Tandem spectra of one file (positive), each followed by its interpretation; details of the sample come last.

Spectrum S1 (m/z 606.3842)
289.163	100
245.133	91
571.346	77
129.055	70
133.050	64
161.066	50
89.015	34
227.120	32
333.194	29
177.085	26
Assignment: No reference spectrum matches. No formula scored well. Neutral losses: H2O + NH3 to 571.346. Small ions: 129.055 C6H9O3+. Eluted at 2.9 min.

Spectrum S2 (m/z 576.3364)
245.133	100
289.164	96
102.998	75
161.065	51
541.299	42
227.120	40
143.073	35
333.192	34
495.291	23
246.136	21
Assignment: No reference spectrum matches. No formula scored well. Neutral losses: H2O + NH3 to 541.299. Eluted at 3.0 min.

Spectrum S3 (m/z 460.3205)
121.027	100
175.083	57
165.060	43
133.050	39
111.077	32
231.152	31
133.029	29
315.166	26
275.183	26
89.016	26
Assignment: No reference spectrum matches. No formula scored well. Small ions: 133.050 C6H5N4+. Eluted at 3.0 min.

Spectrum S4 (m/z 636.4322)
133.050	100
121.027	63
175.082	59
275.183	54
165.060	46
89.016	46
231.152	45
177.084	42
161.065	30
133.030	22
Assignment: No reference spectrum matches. No formula scored well. Small ions: 133.050 C6H5N4+. Eluted at 3.0 min.

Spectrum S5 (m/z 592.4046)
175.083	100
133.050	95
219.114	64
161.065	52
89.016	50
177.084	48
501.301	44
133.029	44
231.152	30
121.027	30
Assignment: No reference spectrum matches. No formula scored well. Eluted at 3.0 min.

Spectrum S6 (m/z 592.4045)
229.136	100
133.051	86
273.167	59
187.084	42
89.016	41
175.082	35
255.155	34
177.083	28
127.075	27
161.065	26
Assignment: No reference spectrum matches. No formula scored well. Small ions: 133.051 C6H5N4+, 127.075 C7H11O2+. Eluted at 3.1 min.

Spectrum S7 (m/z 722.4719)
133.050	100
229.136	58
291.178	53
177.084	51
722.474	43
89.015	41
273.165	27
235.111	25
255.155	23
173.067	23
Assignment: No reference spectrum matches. No formula scored well. Small ions: 133.050 C5H9O4+. Eluted at 3.1 min.

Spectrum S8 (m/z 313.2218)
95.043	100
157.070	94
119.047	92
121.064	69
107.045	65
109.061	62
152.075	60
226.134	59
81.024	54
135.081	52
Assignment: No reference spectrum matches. No formula scored well. Eluted at 3.3 min.

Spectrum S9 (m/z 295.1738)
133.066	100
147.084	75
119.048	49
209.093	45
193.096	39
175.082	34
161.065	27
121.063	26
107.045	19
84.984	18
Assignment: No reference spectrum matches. No formula scored well. Eluted at 3.3 min.

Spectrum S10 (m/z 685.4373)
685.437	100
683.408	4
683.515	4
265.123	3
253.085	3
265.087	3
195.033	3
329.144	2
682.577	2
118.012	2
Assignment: Composition C42H63NaO4P+; not identified further. This ion alone may not settle the call. Eluted at 5.0 min.

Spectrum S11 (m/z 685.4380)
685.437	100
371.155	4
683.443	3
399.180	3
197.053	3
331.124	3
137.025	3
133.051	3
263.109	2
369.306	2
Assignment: Composition C42H63NaO4P+; not identified further. This ion alone may not settle the call. Eluted at 5.1 min.

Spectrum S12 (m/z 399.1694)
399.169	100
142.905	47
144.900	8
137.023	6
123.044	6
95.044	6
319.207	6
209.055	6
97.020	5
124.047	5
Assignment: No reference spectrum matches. No formula scored well. Small ions: 137.023 C7H5O3+, 123.044 C7H7O2+. Eluted at 5.1 min.

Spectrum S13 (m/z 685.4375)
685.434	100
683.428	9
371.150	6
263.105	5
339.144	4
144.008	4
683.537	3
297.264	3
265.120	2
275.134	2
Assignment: Composition C42H63NaO4P+; not identified further. This ion alone may not settle the call. Eluted at 5.1 min.

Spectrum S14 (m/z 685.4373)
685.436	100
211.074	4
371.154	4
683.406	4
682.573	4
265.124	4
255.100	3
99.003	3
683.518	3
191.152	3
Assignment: Composition C42H63NaO4P+; not identified further. This ion alone may not settle the call. Eluted at 5.2 min.

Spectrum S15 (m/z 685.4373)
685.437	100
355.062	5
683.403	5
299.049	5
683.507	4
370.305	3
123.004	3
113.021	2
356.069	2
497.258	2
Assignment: Composition C42H63NaO4P+; not identified further. This ion alone may not settle the call. Eluted at 5.2 min.

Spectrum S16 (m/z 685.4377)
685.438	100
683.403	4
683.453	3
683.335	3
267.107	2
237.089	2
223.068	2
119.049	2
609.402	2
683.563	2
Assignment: Composition C42H63NaO4P+; not identified further. This ion alone may not settle the call. Eluted at 5.3 min.

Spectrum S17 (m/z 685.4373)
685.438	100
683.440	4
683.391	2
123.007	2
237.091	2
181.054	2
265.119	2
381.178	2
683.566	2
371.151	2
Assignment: Composition C42H63NaO4P+; not identified further. This ion alone may not settle the call. Eluted at 5.3 min.

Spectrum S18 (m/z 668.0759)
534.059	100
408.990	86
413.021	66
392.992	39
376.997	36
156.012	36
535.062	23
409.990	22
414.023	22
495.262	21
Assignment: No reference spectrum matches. No formula scored well. Eluted at 5.6 min.

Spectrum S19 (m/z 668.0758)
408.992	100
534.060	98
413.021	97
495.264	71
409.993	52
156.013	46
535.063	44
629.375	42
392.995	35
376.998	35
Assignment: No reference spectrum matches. No formula scored well. Eluted at 5.6 min.

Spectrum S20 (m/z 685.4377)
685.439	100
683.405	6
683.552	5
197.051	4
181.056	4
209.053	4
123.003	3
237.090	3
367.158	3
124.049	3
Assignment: Composition C42H63NaO4P+; not identified further. This ion alone may not settle the call. Eluted at 5.8 min.

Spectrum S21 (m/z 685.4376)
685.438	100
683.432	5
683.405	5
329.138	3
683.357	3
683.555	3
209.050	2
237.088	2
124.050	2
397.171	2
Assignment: Composition C42H63NaO4P+; not identified further. This ion alone may not settle the call. Eluted at 5.9 min.

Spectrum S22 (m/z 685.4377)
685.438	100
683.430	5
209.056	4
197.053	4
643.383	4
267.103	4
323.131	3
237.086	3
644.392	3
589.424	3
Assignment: Tentative composition C42H63NaO4P+. This ion alone may not settle the call. Eluted at 5.9 min.

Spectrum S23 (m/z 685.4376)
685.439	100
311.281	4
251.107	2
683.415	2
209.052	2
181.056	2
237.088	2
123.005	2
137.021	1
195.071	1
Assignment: Composition C42H63NaO4P+; not identified further. This ion alone may not settle the call. Eluted at 6.5 min.

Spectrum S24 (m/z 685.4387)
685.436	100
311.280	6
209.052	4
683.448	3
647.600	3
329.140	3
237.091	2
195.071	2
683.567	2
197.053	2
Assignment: Tentative composition C42H63NaO4P+. This ion alone may not settle the call. Eluted at 6.5 min.

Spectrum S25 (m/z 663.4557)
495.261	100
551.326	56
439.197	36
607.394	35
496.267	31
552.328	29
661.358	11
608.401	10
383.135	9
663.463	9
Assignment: Composition C42H64O4P+; not identified further. A better scan would help confirm this. Some main peaks are unassigned, so the spectrum may be mixed. Eluted at 6.5 min.

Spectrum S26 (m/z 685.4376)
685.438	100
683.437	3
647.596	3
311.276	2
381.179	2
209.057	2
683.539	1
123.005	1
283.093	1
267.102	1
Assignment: Composition C42H63NaO4P+; not identified further. This ion alone may not settle the call. Eluted at 6.5 min.

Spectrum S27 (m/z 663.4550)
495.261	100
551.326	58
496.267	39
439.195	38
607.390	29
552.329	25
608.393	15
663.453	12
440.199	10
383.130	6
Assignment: Composition C42H64O4P+; not identified further. A better scan would help confirm this. Some main peaks are unassigned, so the spectrum may be mixed. Eluted at 6.5 min.

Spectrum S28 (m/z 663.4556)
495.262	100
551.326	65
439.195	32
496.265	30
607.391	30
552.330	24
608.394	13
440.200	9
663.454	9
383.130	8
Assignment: Composition C42H64O4P+; not identified further. A better scan would help confirm this. Eluted at 6.6 min.

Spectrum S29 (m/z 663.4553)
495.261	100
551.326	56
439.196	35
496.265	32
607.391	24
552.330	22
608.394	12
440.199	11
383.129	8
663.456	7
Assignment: Composition C42H64O4P+; not identified further. A better scan would help confirm this. Eluted at 6.6 min.

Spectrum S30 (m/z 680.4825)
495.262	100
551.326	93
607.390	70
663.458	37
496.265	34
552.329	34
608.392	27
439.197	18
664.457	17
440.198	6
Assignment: Tentative composition C42H67NO4P+. This ion alone may not settle the call. Eluted at 6.6 min.

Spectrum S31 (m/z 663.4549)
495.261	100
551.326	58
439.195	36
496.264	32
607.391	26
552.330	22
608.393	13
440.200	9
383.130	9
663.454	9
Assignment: Composition C42H64O4P+; not identified further. A better scan would help confirm this. Eluted at 6.6 min.

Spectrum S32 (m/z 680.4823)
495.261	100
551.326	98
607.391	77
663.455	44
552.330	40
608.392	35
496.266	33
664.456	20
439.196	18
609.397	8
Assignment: Tentative composition C42H67NO4P+. Eluted at 6.7 min.

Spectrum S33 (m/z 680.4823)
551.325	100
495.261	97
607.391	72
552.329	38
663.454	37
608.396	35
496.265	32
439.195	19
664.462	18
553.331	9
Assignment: Tentative composition C42H67NO4P+. Eluted at 6.7 min.

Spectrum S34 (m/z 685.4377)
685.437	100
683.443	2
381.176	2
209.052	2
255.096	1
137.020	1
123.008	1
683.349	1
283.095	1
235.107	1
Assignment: Composition C42H63NaO4P+; not identified further. This ion alone may not settle the call. Eluted at 7.1 min.

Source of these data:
Organism or sample type: Pseudo-nitzschia multistriata
Instrument: impact HD
Extract: methanol; C18 solid phase extraction
Material: culture supernatant (exometabolome)
Study: Pseudo-nitzschia multistriata
Repository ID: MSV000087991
